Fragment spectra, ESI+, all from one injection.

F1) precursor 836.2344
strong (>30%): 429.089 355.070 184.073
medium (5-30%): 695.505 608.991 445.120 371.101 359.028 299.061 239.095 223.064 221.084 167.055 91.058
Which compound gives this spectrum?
Reads as siloxane background ion. A better scan would help confirm this. Confidence 0.93. tR 16.4 min.

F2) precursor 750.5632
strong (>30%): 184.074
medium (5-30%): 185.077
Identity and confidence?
Likely formula C40H80NO9P ([M+H]+, ion C40H81NO9P+). Class: Glycerophospholipids. Confidence 0.72. tR 16.4 min.
Candidates for C40H81NO9P [M]+, with the chance of each: 0.10 CCCCCCCCCCCCCCCC(=O)OC(C(=O)CCCCCCCCCCCCCCC)C(COP(=O)(O)OCC[N+](C)(C)C)OO; 0.90 not listed

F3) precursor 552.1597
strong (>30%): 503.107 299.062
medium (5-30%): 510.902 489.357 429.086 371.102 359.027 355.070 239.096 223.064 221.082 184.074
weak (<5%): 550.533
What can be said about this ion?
Reads as siloxane background ion. A better scan would help confirm this. Confidence 0.93. tR 16.4 min.

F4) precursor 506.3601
strong (>30%): 390.373 264.269 [C18H34N+]
medium (5-30%): 488.350 [C26H51NO5P+ (loss of H2O)] 408.384 [C26H50NO2+ (loss of H3PO4)]
Annotation?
Likely the lipid CerP 26:1;O2 (C26H52NO6P, [M+H]+). Confidence 0.80. tR 16.4 min.

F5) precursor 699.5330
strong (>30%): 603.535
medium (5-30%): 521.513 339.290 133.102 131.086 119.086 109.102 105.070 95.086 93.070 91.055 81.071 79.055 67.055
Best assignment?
Fragments with one fitting formula: 133.102 C10H13+, 131.086 C10H11+, 119.086 C9H11+, 109.102 C8H13+, 105.070 C8H9+, 95.086 C7H11+, 93.070 C7H9+, 91.055 C7H7+, 81.071 C6H9+. Formula: undetermined. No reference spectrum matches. tR 16.4 min.

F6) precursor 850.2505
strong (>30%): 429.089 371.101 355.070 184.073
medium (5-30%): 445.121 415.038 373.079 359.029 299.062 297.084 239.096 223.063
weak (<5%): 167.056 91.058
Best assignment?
Reads as siloxane background ion. Confidence 0.95. tR 16.5 min.

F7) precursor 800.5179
strong (>30%): 523.472 313.273 [C19H37O3+] 285.242 [C17H33O3+] 184.073
medium (5-30%): 800.517 [C44H76NNaO8P+ precursor] 782.400 741.451 617.453 526.204 86.097 [C5H12N+]
Which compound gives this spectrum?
Best ion formula, uncertain: C44H76NNaO8P+. A better scan would help confirm this. Confidence 0.61. tR 16.5 min.

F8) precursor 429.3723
strong (>30%): 429.372 [C29H49O2+ precursor] 165.091 [C10H13O2+]
medium (5-30%): 173.682 163.112 [C11H15O+] 72.857
weak (<5%): 122.457 115.358 96.596 76.512 60.547
What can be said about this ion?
Composition C29H49O2+; not identified further. Class: Prenol lipids. Confidence 0.97. tR 16.5 min.
Candidates for C29H48O2 [M+H]+, with the chance of each: 0.29 CC(=CCCC(C)CCCC1(C)CCc2c(C)c(O)c(C)c(C)c2O1)CCCC(C)C; 0.04 C=C(C)C(CCC(C)CCCC(C)C)CCC1(C)CCc2c(C)c(O)c(C)c(C)c2O1; 0.03 Cc1c(C)c2c(c(C)c1O)CCC(C)(CCCC(C)CCCC(C)CCC1CC1C)O2; 0.64 not listed

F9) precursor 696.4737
strong (>30%): 524.474 93.070 [C7H9+] 70.965
medium (5-30%): 679.451 661.432 350.278 210.125 119.086 [C9H11+] 117.070 [C9H9+] 91.055 [C7H7+] 81.071 [C6H9+] 79.055 [C6H7+] 70.969 67.055 [C5H7+]
Which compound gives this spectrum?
Best ion formula, uncertain: C37H72KNO6P+. This ion alone may not settle the call. Confidence 0.51. tR 16.5 min.

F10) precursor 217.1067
strong (>30%): 217.107 [C10H17O5+ precursor] 173.081 [C8H13O4+ (loss of C2H4O)] 155.070 [C8H11O3+ (loss of C2H6O2)]
medium (5-30%): 199.097 [C10H15O4+ (loss of H2O)] 129.055 [C6H9O3+ (loss of C4H8O2)] 111.044 [C6H7O2+] 89.060 [C4H9O2+]
Which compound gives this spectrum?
[M+H]+ of C10H16O5; best candidate, uncertain: Lactone G (AA-DEG), O=C1CCCCC(=O)OCCOCCO1. A better scan would help confirm this. Confidence 0.58. tR 16.6 min.
Candidates for C10H16O5 [M+H]+, with the chance of each: 0.58 Lactone G (AA-DEG), O=C1CCCCC(=O)OCCOCCO1; 0.42 not listed

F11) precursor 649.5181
strong (>30%): 649.519 [C43H69O4+ precursor]
medium (5-30%): 339.289 [C21H39O3+] 265.253 [C18H33O+] 135.117 [C10H15+] 131.086 [C10H11+] 121.101 [C9H13+] 119.086 [C9H11+] 109.102 [C8H13+] 95.086 [C7H11+] 93.070 [C7H9+] 91.055 [C7H7+] 83.086 [C6H11+] 81.071 [C6H9+] 67.055 [C5H7+]
Best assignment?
Likely formula C43H70O5 ([M+H-H2O]+, ion C43H69O4+). Class: Glycerolipids. Confidence 0.87. tR 16.6 min.

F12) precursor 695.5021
strong (>30%): 695.504 [C47H67O4+ precursor]
medium (5-30%): 145.101 [C11H13+] 133.101 [C10H13+] 131.086 [C10H11+] 119.086 [C9H11+] 117.070 [C9H9+] 107.086 [C8H11+] 105.070 [C8H9+] 95.086 [C7H11+] 93.070 [C7H9+] 91.055 [C7H7+] 81.071 [C6H9+] 79.055 [C6H7+] 67.055 [C5H7+]
Annotation?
Best ion formula, uncertain: C47H67O4+. tR 16.6 min.

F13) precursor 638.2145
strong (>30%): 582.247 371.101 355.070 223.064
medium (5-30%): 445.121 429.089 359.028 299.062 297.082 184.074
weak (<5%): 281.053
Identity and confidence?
Reads as siloxane background ion. Confidence 0.95. tR 16.6 min.

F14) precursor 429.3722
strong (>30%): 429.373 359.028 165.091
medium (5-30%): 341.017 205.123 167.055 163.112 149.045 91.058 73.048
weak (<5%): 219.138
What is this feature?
Best ion formula, uncertain: C29H49O2+. tR 16.6 min.

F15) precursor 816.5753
strong (>30%): 599.503 [C39H67O4+]
medium (5-30%): 636.592 [C40H78NO4+] 313.274 [C19H37O3+] 184.073
weak (<5%): 361.274 [C23H37O3+]
What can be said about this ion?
Best ion formula, uncertain: C44H83NO10P+. This ion alone may not settle the call. Confidence 0.62. tR 16.7 min.

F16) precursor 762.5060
strong (>30%): 623.499 575.503 [C37H67O4+]
medium (5-30%): 393.239 [C19H38O6P+] 295.263 [C19H35O2+] 184.073 135.117 [C10H15+] 133.101 [C10H13+] 123.117 [C9H15+] 121.102 [C9H13+] 109.102 [C8H13+] 95.086 [C7H11+] 93.070 [C7H9+] 81.071 [C6H9+] 67.055 [C5H7+]
What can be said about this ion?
Likely formula C43H72NO8P ([M+H]+, ion C43H73NO8P+). Confidence 0.76. tR 16.7 min.

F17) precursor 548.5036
strong (>30%): 419.354 [C27H47O3+] 167.071 [C9H11O3+] 149.060 [C9H9O2+] 107.049 [C7H7O+]
medium (5-30%): 475.413 [C31H55O3+ (loss of C4H11N)]
weak (<5%): 530.160 404.325 243.811 147.856 69.992
Which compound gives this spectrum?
[M+NH4]+ of C35H62O3; probably Irganox 1076, CCCCCCCCCCCCCCCCCCOC(=O)CCc1cc(C(C)(C)C)c(O)c(C(C)(C)C)c1 or a near isomer. Class: Fatty Acyls. Confidence 0.72. tR 16.7 min.
Candidates for C35H62O3 [M+NH4]+, with the chance of each: 0.72 Irganox 1076, CCCCCCCCCCCCCCCCCCOC(=O)CCc1cc(C(C)(C)C)c(O)c(C(C)(C)C)c1; 0.05 octadecyl 3-(2,3-ditert-butyl-4-hydroxyphenyl)propanoate, CCCCCCCCCCCCCCCCCCOC(=O)CCc1ccc(O)c(C(C)(C)C)c1C(C)(C)C; 0.23 not listed

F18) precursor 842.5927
strong (>30%): 625.519 184.073
medium (5-30%): 599.505 [C39H67O4+] 361.275 [C23H37O3+] 339.289 [C21H39O3+]
Identity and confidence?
Tentatively the lipid PC 38:4;O2 (C46H84NO10P, [M+H]+). A better scan would help confirm this. Confidence 0.64. tR 16.8 min.

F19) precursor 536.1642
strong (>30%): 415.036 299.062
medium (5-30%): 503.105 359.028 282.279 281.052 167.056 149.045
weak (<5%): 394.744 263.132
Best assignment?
Reads as siloxane background ion. Confidence 0.95. tR 16.8 min.

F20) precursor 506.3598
strong (>30%): 390.373 264.269 [C18H34N+]
medium (5-30%): 488.350 [C26H51NO5P+ (loss of H2O)] 408.384 [C26H50NO2+ (loss of H3PO4)]
Which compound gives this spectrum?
Likely the lipid CerP 26:1;O2 (C26H52NO6P, [M+H]+). Confidence 0.80. tR 16.8 min.

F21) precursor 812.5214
strong (>30%): 673.510 625.519 [C41H69O4+]
medium (5-30%): 672.506 387.280 386.277 385.273 [C25H37O3+] 339.289 [C21H39O3+] 203.180 [C15H23+] 184.073
weak (<5%): 671.503 [C45H67O4+] 269.226 [C20H29+]
Identity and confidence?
Best ion formula, uncertain: C47H75NO8P+. Confidence 0.76. tR 16.8 min.

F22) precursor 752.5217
strong (>30%): 623.504
medium (5-30%): 313.274 [C19H37O3+] 311.237 [C22H31O+] 184.073 169.026 [C4H10O5P+]
Best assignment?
Best ion formula, uncertain: C42H75NO8P+. A better scan would help confirm this. Confidence 0.75. tR 16.8 min.

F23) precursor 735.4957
strong (>30%): 623.503 [C41H67O4+] 313.274 [C19H37O3+] 311.237 [C22H31O+] 169.026 [C4H10O5P+]
medium (5-30%): 735.490 [C42H72O8P+ precursor] 550.492 385.274 [C25H37O3+] 367.260 [C18H40O5P+] 293.227 [C22H29+] 269.226 [C20H29+] 213.164 [C16H21+] 184.074 95.086 [C7H11+] 81.071 [C6H9+]
Best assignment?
[M+H]+ of C42H71O8P; probably CCC=CCC=CCC=CCC=CCC=CCC=CCCC(=O)OC(COC(=O)CCCCCCCCCCCCCCC)COP(=O)(O)OC or a near isomer. Class: Glycerophospholipids. Confidence 0.88. tR 16.8 min.
Candidates for C42H71O8P [M+H]+, with the chance of each: 0.26 CCC=CCC=CCC=CCC=CCC=CCC=CCCC(=O)OC(COC(=O)CCCCCCCCCCCCCCC)COP(=O)(O)OC; 0.03 CCC=CCC=CCC=CCC=CCC=CCC=CCCC(=O)OCC(COP(=O)(O)OC)OC(=O)CCCCCCCCCCCCCCC (in silico); 0.71 not listed

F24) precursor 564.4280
strong (>30%): 193.017 [C6H9O5S+] 120.996 [C3H5O3S+]
medium (5-30%): 379.216 [C18H35O6S+] 289.183 [C15H29O3S+] 211.027 [C6H11O6S+] 111.117 [C8H15+] 85.102 [C6H13+] 71.086 [C5H11+]
weak (<5%): 167.180 [C12H23+] 102.985 [C3H3O2S+] 97.102 [C7H13+]
Which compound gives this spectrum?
Tentatively Propanoic acid, 3,3'-sulfonylbis-, didodecyl ester, CCCCCCCCCCCCOC(=O)CCS(=O)(=O)CCC(=O)OCCCCCCCCCCCC or a related isomer (C30H58O6S, [M+NH4]+). Class: Carboxylic acids and derivatives. Confidence 0.51. tR 16.8 min.
Candidates for C30H58O6S [M+NH4]+, with the chance of each: 0.51 Propanoic acid, 3,3'-sulfonylbis-, didodecyl ester, CCCCCCCCCCCCOC(=O)CCS(=O)(=O)CCC(=O)OCCCCCCCCCCCC; 0.04 CC(C)CCCCCCCCCOC(=O)CCS(=O)(=O)CCC(=O)OCCCCCCCCCC(C)C (in silico); 0.45 not listed

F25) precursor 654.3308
strong (>30%): 637.305 [C33H51O8P2+ (loss of NH3)] 581.242 [C29H43O8P2+ (loss of C4H11N)] 264.269 [C18H34N+]
medium (5-30%): 492.478 474.468
weak (<5%): 476.486 184.074
Best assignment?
Best ion formula, uncertain: C33H54NO8P2+. A better scan would help confirm this. Confidence 0.72. tR 16.8 min.

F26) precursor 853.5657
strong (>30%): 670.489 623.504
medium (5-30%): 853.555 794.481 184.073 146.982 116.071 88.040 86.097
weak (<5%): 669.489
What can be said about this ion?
Fragments with one fitting formula: 116.071 C5H10NO2+, 88.040 C3H6NO2+, 86.097 C5H12N+. Formula: undetermined. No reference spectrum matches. tR 16.8 min.

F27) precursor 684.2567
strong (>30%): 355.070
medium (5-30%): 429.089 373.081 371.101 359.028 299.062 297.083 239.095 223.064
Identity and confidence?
Reads as siloxane background ion. Confidence 0.95. tR 16.8 min.

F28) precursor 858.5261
strong (>30%): 236.029 [C5H12NNaO6P+] 184.073
medium (5-30%): 858.515 [C46H78NNaO10P+ precursor] 673.518 645.484 207.999 [C3H8NNaO6P+] 186.078 185.077
Identity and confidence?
Best ion formula, uncertain: C46H78NNaO10P+. Class: Glycerophospholipids. This ion alone may not settle the call. Confidence 0.75. tR 16.9 min.

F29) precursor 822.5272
strong (>30%): 639.524 184.073
medium (5-30%): 726.589 625.521 [C41H69O4+] 564.533 [C36H70NO3+] 546.527 [C36H68NO2+] 264.268 [C18H34N+]
Which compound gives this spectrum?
Likely formula C45H76NO10P ([M+H]+, ion C45H77NO10P+). Class: Glycerophospholipids. Confidence 0.89. tR 16.9 min.

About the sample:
Sample origin: Mus musculus
Acquired on: Q Exactive
Sample: extract: chloroform lipid extract, 3x diluted; genotype: wild type; material: whole brain
Project: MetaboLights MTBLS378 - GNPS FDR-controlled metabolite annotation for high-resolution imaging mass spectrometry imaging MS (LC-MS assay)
